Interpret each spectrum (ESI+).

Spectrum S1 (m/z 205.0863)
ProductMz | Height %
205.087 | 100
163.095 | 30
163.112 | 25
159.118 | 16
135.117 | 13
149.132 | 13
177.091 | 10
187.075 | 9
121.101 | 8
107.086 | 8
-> Ion formula probably C12H13O3+. A better scan would help confirm this. Eluted at 626 s.

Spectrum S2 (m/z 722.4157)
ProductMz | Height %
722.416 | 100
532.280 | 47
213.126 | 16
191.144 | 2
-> Tentatively Antioxidant TH-1790, Cc1cc(C(C)(C)C)c(O)c(C)c1Cn1c(=O)n(Cc2c(C)cc(C(C)(C)C)c(O)c2C)c(=O)n(Cc2c(C)cc(C(C)(C)C)c(O)c2C)c1=O (C42H57N3O6, [M+Na]+). Estimated probability 0.57. Eluted at 638 s.
Peaks: 213.126 C13H18NaO+; 532.280 C29H39N3NaO5+; 722.416 precursor
Possible structures for C42H57N3O6 [M+Na]+ (probability): Antioxidant TH-1790, Cc1cc(C(C)(C)C)c(O)c(C)c1Cn1c(=O)n(Cc2c(C)cc(C(C)(C)C)c(O)c2C)c(=O)n(Cc2c(C)cc(C(C)(C)C)c(O)c2C)c1=O (57%); CCc1cc(Cn2c(=O)n(Cc3cc(CC)c(O)c(C(C)(C)C)c3)c(=O)n(Cc3cc(CC)c(O)c(C(C)(C)C)c3)c2=O)cc(C(C)(C)C)c1O (4%); CC(C)c1cc(Cn2c(=O)n(Cc3cc(C(C)C)c(O)c(C(C)C)c3)c(=O)n(Cc3cc(C(C)C)c(O)c(C(C)C)c3)c2=O)cc(C(C)C)c1O (4%); something else (35%)

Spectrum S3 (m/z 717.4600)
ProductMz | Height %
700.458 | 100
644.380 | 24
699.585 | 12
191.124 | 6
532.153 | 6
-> Likely Antioxidant TH-1790, Cc1cc(C(C)(C)C)c(O)c(C)c1Cn1c(=O)n(Cc2c(C)cc(C(C)(C)C)c(O)c2C)c(=O)n(Cc2c(C)cc(C(C)(C)C)c(O)c2C)c1=O (C42H57N3O6, [M+NH4]+). A better scan would help confirm this. Estimated probability 0.76. Eluted at 640 s.
Peaks: 700.458 C42H60N4O5+•
Possible structures for C42H57N3O6 [M+NH4]+ (probability): Antioxidant TH-1790, Cc1cc(C(C)(C)C)c(O)c(C)c1Cn1c(=O)n(Cc2c(C)cc(C(C)(C)C)c(O)c2C)c(=O)n(Cc2c(C)cc(C(C)(C)C)c(O)c2C)c1=O (76%); something else (24%)

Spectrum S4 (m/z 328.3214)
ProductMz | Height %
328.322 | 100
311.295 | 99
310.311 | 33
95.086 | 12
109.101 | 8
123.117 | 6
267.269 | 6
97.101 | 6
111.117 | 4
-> [M+H]+ of C20H41NO2; probably NAE 18:0, CCCCCCCCCCCCCCCCCC(=O)NCCO or a near isomer. Estimated probability 0.70. Eluted at 645 s.
Peaks: 95.086 C7H11+; 97.101 C7H13+; 109.101 C8H13+; 123.117 C9H15+; 267.269 C18H35O+; 310.311 C20H40NO+; 311.295 C20H39O2+; 328.322 precursor
Possible structures for C20H41NO2 [M+H]+ (probability): NAE 18:0, CCCCCCCCCCCCCCCCCC(=O)NCCO (70%); something else (30%)

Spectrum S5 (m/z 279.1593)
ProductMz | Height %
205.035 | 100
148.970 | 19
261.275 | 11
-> The ion is C16H23O4+. A better scan would help confirm this. Some main peaks are unassigned, so the spectrum may be mixed. Eluted at 647 s.

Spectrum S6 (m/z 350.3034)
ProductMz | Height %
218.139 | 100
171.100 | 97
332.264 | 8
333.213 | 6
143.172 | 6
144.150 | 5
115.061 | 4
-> The ion is C20H41NNaO2+. This ion alone may not settle the call. Eluted at 648 s.

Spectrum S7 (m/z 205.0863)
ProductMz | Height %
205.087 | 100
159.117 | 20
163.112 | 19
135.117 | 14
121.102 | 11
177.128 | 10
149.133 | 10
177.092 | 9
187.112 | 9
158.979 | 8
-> Ion formula probably C12H13O3+. A better scan would help confirm this. Eluted at 650 s.

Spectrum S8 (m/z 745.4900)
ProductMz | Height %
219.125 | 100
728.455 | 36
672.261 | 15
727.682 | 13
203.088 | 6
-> Ion formula probably C44H65N4O6+. This ion alone may not settle the call. Estimated probability 0.65. Eluted at 666 s.
Peaks: 219.125 C11H15N4O+

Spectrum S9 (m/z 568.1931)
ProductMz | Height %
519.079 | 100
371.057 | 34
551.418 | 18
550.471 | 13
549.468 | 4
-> Reads as siloxane background ion. A better scan would help confirm this. Estimated probability 0.93. Eluted at 667 s.

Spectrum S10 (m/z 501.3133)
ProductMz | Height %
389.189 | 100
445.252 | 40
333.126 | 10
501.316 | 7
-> C30H46O4P+; most likely C30H45O4P as [M+H]+. No structure assigned. Estimated probability 0.78. Eluted at 677 s.
Peaks: 333.126 C18H22O4P+; 389.189 C22H30O4P+; 445.252 C26H38O4P+; 501.316 precursor
Possible structures for C30H45O4P [M+H]+ (probability): CC1c2cc(C(C)(C)C)cc(C(C)(C)C)c2OP(=O)(O)Oc2c1cc(C(C)(C)C)cc2C(C)(C)C (22%); Cc1c(C(C)(C)C)cc(C(C)(C)C)c2c1-c1c(C)c(C(C)(C)C)cc(C(C)(C)C)c1OP(=O)(O)O2 (6%); CC(C)(C)c1cc2c(c(C(C)(C)C)c1)OP(=O)(O)Oc1c(cc(C(C)(C)C)cc1C(C)(C)C)CC2 (4%); something else (68%)

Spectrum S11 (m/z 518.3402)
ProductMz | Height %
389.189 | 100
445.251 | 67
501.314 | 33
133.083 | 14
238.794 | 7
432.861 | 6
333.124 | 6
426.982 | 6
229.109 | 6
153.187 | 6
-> Ion formula probably C30H49NO4P+. This ion alone may not settle the call. Estimated probability 0.75. Eluted at 679 s.
Peaks: 389.189 C22H30O4P+; 445.251 C26H38O4P+; 501.314 C30H46O4P+

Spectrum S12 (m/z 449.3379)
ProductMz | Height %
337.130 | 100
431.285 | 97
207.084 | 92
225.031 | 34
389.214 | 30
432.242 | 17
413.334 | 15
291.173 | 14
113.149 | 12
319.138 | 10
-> Ion formula probably C26H45N2O4+. A better scan would help confirm this. Some main peaks are unassigned, so the spectrum may be mixed. Eluted at 689 s.

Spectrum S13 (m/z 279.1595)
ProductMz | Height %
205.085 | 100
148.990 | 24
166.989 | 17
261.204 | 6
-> The ion is C16H23O4+. A better scan would help confirm this. Eluted at 690 s.

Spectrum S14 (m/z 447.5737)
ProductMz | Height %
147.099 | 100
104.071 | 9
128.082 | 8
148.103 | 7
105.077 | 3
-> Small ions: 128.082 C5H10N3O+, 104.071 C4H10NO2+. Eluted at 696 s.

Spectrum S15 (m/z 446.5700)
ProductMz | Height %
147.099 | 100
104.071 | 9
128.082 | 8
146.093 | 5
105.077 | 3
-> Reads as siloxane background ion. A better scan would help confirm this. Estimated probability 0.93. Eluted at 710 s.

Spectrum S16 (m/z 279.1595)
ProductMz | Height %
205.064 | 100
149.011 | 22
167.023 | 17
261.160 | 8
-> The ion is C16H23O4+. A better scan would help confirm this. Some main peaks are unassigned, so the spectrum may be mixed. Eluted at 711 s.

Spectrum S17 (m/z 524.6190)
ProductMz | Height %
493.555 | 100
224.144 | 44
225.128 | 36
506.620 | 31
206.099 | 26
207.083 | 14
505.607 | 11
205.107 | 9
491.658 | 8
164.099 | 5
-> Reads as inorganic or metal-containing ion. A better scan would help confirm this. Estimated probability 0.78. Eluted at 713 s.

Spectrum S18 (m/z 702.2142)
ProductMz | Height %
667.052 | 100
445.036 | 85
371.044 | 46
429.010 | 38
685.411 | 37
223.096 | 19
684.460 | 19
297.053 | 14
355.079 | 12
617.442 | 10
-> Reads as siloxane background ion. A better scan would help confirm this. Estimated probability 0.93. Eluted at 714 s.

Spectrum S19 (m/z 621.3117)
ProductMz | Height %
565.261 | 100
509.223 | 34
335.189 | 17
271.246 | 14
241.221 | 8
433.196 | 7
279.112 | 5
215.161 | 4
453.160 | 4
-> The ion is C33H51O7P2+. A better scan would help confirm this. Eluted at 721 s.

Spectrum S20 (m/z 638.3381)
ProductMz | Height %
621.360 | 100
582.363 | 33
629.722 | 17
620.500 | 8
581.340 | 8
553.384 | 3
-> The ion is C33H54NO7P2+. This ion alone may not settle the call. Some main peaks are unassigned, so the spectrum may be mixed. Eluted at 722 s.

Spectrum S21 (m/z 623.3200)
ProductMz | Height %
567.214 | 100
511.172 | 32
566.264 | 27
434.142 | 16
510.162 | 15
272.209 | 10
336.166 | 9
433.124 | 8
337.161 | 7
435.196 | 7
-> Ion formula probably C33H51O7P2+. What was isolated is the M+2 isotope of that ion. Eluted at 724 s.

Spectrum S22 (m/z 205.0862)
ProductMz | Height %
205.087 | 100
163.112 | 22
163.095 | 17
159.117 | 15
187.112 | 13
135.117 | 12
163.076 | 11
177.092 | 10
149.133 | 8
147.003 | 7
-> Ion formula probably C12H13O3+. A better scan would help confirm this. Eluted at 742 s.

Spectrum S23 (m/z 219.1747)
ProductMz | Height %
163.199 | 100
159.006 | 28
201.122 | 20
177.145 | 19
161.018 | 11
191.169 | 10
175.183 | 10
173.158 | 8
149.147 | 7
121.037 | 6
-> Ion formula probably C15H23O+. A better scan would help confirm this. Some main peaks are unassigned, so the spectrum may be mixed. Eluted at 750 s.

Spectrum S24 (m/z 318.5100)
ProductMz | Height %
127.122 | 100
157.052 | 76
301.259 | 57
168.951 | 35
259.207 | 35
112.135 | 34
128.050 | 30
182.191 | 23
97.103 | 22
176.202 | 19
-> Unassigned. Eluted at 762 s.

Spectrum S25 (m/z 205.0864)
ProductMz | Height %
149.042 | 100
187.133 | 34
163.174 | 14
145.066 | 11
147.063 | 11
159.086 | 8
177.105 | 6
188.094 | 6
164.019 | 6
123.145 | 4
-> Ion formula probably C12H13O3+. A better scan would help confirm this. Some main peaks are unassigned, so the spectrum may be mixed. Eluted at 764 s.

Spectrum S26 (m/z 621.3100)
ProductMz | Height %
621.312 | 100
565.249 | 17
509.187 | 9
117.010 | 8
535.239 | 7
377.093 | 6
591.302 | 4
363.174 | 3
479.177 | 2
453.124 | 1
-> C33H51O7P2+; most likely C33H50O7P2 as [M+H]+. No structure assigned. A better scan would help confirm this. Estimated probability 0.87. Eluted at 769 s.
Peaks: 363.174 C20H28O4P+; 377.093 C15H23O7P2+; 453.124 C21H27O7P2+; 479.177 C24H33O6P2+; 509.187 C25H35O7P2+; 535.239 C28H41O6P2+; 565.249 C29H43O7P2+; 591.302 C32H49O6P2+; 621.312 precursor
Possible structures for C33H50O7P2 [M+H]+ (probability): CC(C)(C)c1ccc(OP2OCC3(CO2)COP(=O)(Oc2ccc(C(C)(C)C)cc2C(C)(C)C)OC3)c(C(C)(C)C)c1 (29%); CC(C)(C)c1ccc(OP2(=O)OCC3(CO2)COP(=O)(c2ccc(C(C)(C)C)cc2C(C)(C)C)OC3)c(C(C)(C)C)c1 (in silico) (3%); something else (68%)

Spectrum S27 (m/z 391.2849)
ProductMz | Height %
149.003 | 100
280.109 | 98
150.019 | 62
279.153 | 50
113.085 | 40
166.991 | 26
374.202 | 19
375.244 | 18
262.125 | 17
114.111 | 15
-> Ion formula probably C24H39O4+. A better scan would help confirm this. Some main peaks are unassigned, so the spectrum may be mixed. Eluted at 778 s.

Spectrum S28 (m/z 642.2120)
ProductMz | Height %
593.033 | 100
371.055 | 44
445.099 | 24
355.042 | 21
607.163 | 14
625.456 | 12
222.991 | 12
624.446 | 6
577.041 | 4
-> Reads as siloxane background ion. A better scan would help confirm this. Estimated probability 0.93. Eluted at 783 s.

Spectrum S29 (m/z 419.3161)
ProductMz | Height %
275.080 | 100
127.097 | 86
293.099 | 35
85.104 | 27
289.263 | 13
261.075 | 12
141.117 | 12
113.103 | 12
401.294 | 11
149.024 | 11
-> Ion formula probably C26H43O4+. Some main peaks are unassigned, so the spectrum may be mixed. Eluted at 791 s.

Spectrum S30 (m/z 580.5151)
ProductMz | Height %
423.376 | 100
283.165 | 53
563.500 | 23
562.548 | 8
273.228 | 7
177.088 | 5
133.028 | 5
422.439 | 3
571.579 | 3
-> Ion formula probably C32H70NO7+. A better scan would help confirm this. Some main peaks are unassigned, so the spectrum may be mixed. Eluted at 797 s.

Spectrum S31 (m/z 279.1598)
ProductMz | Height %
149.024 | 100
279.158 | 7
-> C16H23O4+; most likely C16H22O4 as [M+H]+. No structure assigned. Estimated probability 0.84. Eluted at 801 s.
Peaks: 149.024 C8H5O3+; 279.158 precursor
Possible structures for C16H22O4 [M+H]+ (probability): Dibutyl phthalate, CCCCOC(=O)c1ccccc1C(=O)OCCCC (34%); Octyl hydrogen phthalate, CCCCCCCCOC(=O)c1ccccc1C(=O)O (7%); Diisobutyl phthalate, CC(C)COC(=O)c1ccccc1C(=O)OCC(C)C (7%); something else (52%)

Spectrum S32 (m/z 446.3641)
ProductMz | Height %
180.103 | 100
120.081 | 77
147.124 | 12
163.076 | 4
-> Tentatively 2-(octadecanoylamino)-4-phenylbutanoic acid, CCCCCCCCCCCCCCCCCC(=O)NC(CCc1ccccc1)C(=O)O or a related isomer (C28H47NO3, [M+H]+). Estimated probability 0.51. Eluted at 804 s.
Peaks: 120.081 C8H10N+; 180.103 C10H14NO2+

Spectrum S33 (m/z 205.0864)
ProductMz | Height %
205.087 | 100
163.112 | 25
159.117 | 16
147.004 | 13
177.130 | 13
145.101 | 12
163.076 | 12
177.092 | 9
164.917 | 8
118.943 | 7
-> Ion formula probably C12H13O3+. A better scan would help confirm this. Eluted at 808 s.

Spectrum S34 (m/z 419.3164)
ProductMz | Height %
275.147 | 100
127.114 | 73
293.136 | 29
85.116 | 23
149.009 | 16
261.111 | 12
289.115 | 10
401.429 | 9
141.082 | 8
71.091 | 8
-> The ion is C26H43O4+. A better scan would help confirm this. Some main peaks are unassigned, so the spectrum may be mixed. Eluted at 818 s.

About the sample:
Source: Homo sapiens
Mass spectrometer: LTQ Velos ETD
Material: cerebrospinal fluid
Method: LC-MS/MS lipidomics, positive mode
Clinical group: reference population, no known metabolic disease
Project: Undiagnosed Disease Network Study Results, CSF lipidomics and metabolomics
